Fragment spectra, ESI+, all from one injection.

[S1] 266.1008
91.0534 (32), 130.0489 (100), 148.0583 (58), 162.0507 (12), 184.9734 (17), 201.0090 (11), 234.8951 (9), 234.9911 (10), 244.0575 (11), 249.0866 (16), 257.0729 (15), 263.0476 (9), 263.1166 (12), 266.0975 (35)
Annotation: Fragments: 130.0489 C5H8NO3+, 91.0534 C7H7+. Ion C13H16NO5+, likely [M+H]+ of C13H15NO5; structure open. RT = 1.9 min

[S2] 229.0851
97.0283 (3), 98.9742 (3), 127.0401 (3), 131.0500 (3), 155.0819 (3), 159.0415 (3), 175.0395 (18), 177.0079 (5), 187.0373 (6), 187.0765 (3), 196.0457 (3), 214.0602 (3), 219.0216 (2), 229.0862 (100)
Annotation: Ion formula C14H13O3+; adduct and structure open. This scan alone may not settle the call. RT = 2.0 min.
Candidates, with the chance of each: Marmesin, CC(C)(O)C1Cc2cc3ccc(=O)oc3cc2O1 as [M+H-H2O]+, p=0.30; 3-ethyl-2H-pyrano[3,2-c]chromen-5-one, CCC1=Cc2c(c3ccccc3oc2=O)OC1 as [M+H]+, p=0.07; Xanthyletin, CC1(C)C=Cc2cc3ccc(=O)oc3cc2O1 as [M+H]+, p=0.03; not listed, p=0.60

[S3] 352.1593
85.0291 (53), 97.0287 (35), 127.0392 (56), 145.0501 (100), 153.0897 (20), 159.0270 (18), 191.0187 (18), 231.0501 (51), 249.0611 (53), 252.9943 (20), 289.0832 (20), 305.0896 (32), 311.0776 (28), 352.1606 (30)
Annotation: Ion C14H26NO9+, likely [M+NH4]+ of C14H22O9; structure open. This scan alone may not settle the call. RT = 2.0 min

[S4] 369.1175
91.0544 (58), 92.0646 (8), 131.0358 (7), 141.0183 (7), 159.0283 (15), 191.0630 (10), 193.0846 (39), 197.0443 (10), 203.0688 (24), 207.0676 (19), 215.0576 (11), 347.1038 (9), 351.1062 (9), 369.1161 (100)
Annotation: Fragments: 203.0688 C12H11O3+, 193.0846 C11H13O3+, 91.0544 C7H7+. Tentative composition C17H21O9+. RT = 2.1 min

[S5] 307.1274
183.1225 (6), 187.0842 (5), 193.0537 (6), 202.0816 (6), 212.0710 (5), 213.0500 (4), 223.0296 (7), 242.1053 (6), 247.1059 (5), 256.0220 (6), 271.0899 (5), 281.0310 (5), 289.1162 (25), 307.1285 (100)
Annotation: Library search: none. Tentative formulas, best first: C15H19N2O5+ (score 0.44, explains 54%). Losses from the precursor: H2O to 289.1162, C2H4O2 to 247.1059. RT = 2.1 min

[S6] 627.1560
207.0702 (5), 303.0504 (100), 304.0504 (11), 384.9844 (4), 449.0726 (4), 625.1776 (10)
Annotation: Fragment formulas: 449.0726 C20H17O12+, 303.0504 C15H11O7+. Ion C27H31O17+, likely [M+H]+ of C27H30O17; structure open. RT = 2.1 min.
Candidates for C27H30O17 [M+H]+, with the chance of each: q-Gal-glu, O=c1c(OC2OC(CO)C(O)C(O)C2O)c(-c2ccc(O)c(O)c2)oc2cc(OC3OC(CO)C(O)C(O)C3O)cc(O)c12, p=0.04; Quercetin 3-gentiobioside, O=c1c(OC2OC(COC3OC(CO)C(O)C(O)C3O)C(O)C(O)C2O)c(-c2ccc(O)c(O)c2)oc2cc(O)cc(O)c12, p=0.04; Quercetin 3-O-sophoroside, O=c1c(OC2OC(CO)C(O)C(O)C2OC2OC(CO)C(O)C(O)C2O)c(-c2ccc(O)c(O)c2)oc2cc(O)cc(O)c12, p=0.04; not listed, p=0.88

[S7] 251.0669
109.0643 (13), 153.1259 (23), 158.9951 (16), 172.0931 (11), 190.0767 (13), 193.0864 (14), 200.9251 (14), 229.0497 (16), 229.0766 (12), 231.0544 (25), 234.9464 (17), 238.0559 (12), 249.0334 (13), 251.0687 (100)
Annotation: Ion formula C14H12NaO3+; adduct and structure open. This ion alone may not settle the call. Some main peaks are unassigned, so the spectrum may be mixed. RT = 2.1 min

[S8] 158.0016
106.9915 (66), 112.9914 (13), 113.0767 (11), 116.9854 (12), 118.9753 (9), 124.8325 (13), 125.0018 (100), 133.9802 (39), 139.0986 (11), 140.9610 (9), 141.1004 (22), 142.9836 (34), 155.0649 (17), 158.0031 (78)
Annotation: Reads as inorganic or metal-containing ion. This scan alone may not settle the call. RT = 2.1 min

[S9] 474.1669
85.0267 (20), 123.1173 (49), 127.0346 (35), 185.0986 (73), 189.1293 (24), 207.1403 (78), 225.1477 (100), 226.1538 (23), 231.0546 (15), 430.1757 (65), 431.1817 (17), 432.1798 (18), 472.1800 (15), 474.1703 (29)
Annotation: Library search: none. No confident formula. Losses from the precursor: CO2 to 430.1757. By mass alone: 123.1173 C9H15+. RT = 2.2 min

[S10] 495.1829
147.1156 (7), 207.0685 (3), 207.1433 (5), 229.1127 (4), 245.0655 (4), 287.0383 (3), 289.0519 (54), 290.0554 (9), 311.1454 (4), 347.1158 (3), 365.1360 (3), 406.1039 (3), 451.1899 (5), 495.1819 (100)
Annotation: Ion C22H32NaO11+, likely [M+Na]+ of C22H32O11; structure open. This scan alone may not settle the call. RT = 2.2 min

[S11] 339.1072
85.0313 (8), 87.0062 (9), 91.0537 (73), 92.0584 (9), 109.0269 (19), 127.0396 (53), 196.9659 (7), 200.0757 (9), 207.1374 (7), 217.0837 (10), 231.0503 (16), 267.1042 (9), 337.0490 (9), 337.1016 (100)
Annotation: Tentative composition C16H19O8+. This scan alone may not settle the call. RT = 2.2 min

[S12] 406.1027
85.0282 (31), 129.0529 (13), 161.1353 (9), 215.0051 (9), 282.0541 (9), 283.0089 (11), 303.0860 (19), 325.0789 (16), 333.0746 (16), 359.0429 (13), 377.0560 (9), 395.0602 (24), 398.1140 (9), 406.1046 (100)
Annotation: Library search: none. No confident formula. By mass alone: 85.0282 C4H5O2+. RT = 2.2 min

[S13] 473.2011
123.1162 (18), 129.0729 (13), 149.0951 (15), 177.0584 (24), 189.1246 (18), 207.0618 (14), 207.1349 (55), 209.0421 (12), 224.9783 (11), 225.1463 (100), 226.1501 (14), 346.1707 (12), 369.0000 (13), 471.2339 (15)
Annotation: Tentative composition C22H33O11+. This scan alone may not settle the call. Some main peaks are unassigned, so the spectrum may be mixed. RT = 2.2 min

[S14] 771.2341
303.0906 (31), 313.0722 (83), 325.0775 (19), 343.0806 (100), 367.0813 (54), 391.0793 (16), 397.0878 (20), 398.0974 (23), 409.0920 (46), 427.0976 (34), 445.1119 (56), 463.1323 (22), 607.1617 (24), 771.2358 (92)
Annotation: Main product ions: 343.0806 C18H15O7+, 313.0722 C17H13O6+. Tentatively 7-O-[alpha-rhamnosyl-(1->2)-glucosyl]isoscoparin, COc1cc(-c2cc(=O)c3c(O)c(C4OC(CO)C(O)C(O)C4O)c(OC4OC(CO)C(O)C(O)C4OC4OC(C)C(O)C(O)C4O)cc3o2)ccc1O or a related isomer (C34H42O20, [M+H]+). RT = 2.2 min

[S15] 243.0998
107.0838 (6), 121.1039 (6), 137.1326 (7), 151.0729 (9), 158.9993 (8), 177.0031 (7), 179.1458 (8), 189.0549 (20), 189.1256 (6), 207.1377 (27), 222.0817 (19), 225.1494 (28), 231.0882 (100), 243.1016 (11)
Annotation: Tentative composition C15H15O3+. This scan alone may not settle the call. Some main peaks are unassigned, so the spectrum may be mixed. RT = 2.2 min

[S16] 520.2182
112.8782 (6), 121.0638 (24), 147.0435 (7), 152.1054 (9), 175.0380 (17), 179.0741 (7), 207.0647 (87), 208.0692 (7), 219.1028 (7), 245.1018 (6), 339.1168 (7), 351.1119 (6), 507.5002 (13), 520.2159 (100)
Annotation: Ion C26H34NO10+, likely [M+H]+ of C26H33NO10; structure open. This scan alone may not settle the call. RT = 2.3 min.
Candidates for C26H33NO10 [M+H]+, with the chance of each: CNCCc1ccc(OC2OC(COC(=O)C=Cc3cc(OC)c(O)c(OC)c3)C(O)C(O)C2O)cc1 (in silico), p=0.19; not listed, p=0.81

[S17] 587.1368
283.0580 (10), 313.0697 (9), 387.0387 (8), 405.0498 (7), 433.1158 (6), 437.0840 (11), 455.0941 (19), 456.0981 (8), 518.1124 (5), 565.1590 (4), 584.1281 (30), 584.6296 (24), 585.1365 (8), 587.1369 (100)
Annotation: Ion C26H28NaO14+, likely [M+Na]+ of C26H28O14; structure open. RT = 2.3 min

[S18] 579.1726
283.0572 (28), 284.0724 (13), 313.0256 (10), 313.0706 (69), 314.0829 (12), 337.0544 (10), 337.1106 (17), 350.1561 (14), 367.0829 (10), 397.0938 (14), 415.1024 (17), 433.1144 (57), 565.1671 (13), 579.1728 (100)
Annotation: Fragment formulas: 433.1144 C21H21O10+, 337.1106 C13H21O10+, 313.0706 C17H13O6+, 283.0572 C16H11O5+. [M+H]+ of C27H30O14; probably Vitexin-2''-O-rhamnoside, CC1OC(OC2C(c3c(O)cc(O)c4c(=O)cc(-c5ccc(O)cc5)oc34)OC(CO)C(O)C2O)C(O)C(O)C1O or a near isomer. RT = 2.3 min.
Candidates for C27H30O14 [M+H]+, with the chance of each: Vitexin-2''-O-rhamnoside, CC1OC(OC2C(c3c(O)cc(O)c4c(=O)cc(-c5ccc(O)cc5)oc34)OC(CO)C(O)C2O)C(O)C(O)C1O, p=0.16; CC1OC(Oc2ccccc2-c2cc(=O)c3c(O)cc(O)c(C4OC(CO)C(O)C(O)C4O)c3o2)C(O)C(O)C1O, p=0.04; not listed, p=0.80

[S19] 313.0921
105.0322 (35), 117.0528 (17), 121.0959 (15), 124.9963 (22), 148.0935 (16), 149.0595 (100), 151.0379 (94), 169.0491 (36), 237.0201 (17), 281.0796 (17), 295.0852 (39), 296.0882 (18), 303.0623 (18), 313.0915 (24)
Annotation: Peaks explained: 169.0491 C8H9O4+, 151.0379 C8H7O3+, 149.0595 C9H9O2+, 105.0322 C7H5O+. Tentative composition C14H17O8+. RT = 2.3 min

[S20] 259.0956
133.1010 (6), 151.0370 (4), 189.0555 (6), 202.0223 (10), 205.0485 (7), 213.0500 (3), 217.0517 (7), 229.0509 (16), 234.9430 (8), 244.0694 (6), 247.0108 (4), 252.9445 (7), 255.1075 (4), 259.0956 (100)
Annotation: Fragments: 229.0509 C13H9O4+, 205.0485 C11H9O4+. Tentative composition C15H15O4+. RT = 2.4 min

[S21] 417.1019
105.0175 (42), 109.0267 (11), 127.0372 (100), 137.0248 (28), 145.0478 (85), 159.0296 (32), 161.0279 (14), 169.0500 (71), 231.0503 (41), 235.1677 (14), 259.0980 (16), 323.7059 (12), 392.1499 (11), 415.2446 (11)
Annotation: Ion formula C17H21O12+; adduct and structure open. This scan alone may not settle the call. Some main peaks are unassigned, so the spectrum may be mixed. RT = 2.4 min

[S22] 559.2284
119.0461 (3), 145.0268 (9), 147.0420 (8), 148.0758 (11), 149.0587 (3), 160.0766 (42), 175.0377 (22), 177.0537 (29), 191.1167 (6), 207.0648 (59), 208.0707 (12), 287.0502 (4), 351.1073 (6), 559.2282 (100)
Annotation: Fragments: 207.0648 C11H11O4+, 177.0537 C10H9O3+, 175.0377 C10H7O3+, 160.0766 C10H10NO+. Ion C28H35N2O10+, likely [M+H]+ of C28H34N2O10; structure open. RT = 2.4 min.
Candidates for C28H34N2O10 [M+H]+, with the chance of each: CNCCc1c[nH]c2ccc(OC3OC(COC(=O)C=Cc4cc(OC)c(O)c(OC)c4)C(O)C(O)C3O)cc12 (in silico), p=0.16; not listed, p=0.84

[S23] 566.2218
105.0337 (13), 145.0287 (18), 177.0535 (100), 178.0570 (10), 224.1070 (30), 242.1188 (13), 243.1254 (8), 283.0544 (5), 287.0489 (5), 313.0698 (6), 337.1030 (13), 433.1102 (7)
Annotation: Ion C27H36NO12+, likely [M+H]+ of C27H35NO12; structure open. This scan alone may not settle the call. RT = 2.4 min

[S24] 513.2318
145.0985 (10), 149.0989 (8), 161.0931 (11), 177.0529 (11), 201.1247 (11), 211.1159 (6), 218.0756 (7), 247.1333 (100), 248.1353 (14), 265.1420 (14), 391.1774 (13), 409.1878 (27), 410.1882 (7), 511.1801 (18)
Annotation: Ion C25H37O11+, likely [M+H]+ of C25H36O11; structure open. This scan alone may not settle the call. RT = 2.4 min

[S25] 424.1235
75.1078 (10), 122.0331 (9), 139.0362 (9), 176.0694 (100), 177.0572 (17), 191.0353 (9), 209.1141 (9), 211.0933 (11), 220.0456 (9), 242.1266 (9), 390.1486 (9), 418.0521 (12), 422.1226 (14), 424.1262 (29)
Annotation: Ion C19H22NO10+, likely [M+H]+ of C19H21NO10; structure open. This scan alone may not settle the call. RT = 2.4 min.
Candidates for C19H21NO10 [M+H]+, with the chance of each: Cn1c(=O)cc(OC2OC(COC(=O)CC(=O)O)C(O)C(O)C2O)c2ccccc21 (in silico), p=0.10; not listed, p=0.90

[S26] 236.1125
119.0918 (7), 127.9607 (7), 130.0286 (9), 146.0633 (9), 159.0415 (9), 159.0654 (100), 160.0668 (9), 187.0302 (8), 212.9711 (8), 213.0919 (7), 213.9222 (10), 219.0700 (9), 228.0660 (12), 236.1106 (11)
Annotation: Likely triacetin, CC(=O)OCC(COC(C)=O)OC(C)=O (C9H14O6, [M+NH4]+). This scan alone may not settle the call. RT = 2.4 min.
Candidates for C9H14O6 [M+NH4]+, with the chance of each: triacetin, CC(=O)OCC(COC(C)=O)OC(C)=O, p=0.84; not listed, p=0.16

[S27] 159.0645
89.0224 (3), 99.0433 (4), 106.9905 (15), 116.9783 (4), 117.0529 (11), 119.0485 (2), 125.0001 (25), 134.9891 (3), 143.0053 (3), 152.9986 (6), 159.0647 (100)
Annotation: Peaks explained: 99.0433 C5H7O2+, 89.0224 C3H5O3+. Tentative composition C7H11O4+. RT = 2.5 min

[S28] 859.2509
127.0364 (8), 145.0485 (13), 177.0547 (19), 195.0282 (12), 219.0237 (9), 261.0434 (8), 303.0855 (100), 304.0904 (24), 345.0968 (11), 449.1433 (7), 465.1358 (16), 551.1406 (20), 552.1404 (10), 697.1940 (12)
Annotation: Assigned ions: 303.0855 C16H15O6+, 177.0547 C10H9O3+, 145.0485 C6H9O4+. Ion C37H47O23+, likely [M+H]+ of C37H46O23; structure open. Class: Flavonoids. RT = 2.5 min

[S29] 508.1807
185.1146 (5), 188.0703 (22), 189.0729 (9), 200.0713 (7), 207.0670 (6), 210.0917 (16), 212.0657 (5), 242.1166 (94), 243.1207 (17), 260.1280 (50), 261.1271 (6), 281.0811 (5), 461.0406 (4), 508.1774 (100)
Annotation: Assigned ions: 260.1280 C15H18NO3+, 242.1166 C15H16NO2+, 188.0703 C11H10NO2+. Ion C24H30NO11+, likely [M+H]+ of C24H29NO11; structure open. RT = 2.5 min

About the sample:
Species: Citrus sinensis
Acquired on: maXis 4G
Study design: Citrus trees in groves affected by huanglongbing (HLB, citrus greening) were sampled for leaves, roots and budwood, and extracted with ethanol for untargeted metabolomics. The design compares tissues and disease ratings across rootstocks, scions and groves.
Preparation in this study: Plant tissue extracted with ethanol; LC-MS on a Bruker maXis 4G QTOF, samples run in plates.
Title: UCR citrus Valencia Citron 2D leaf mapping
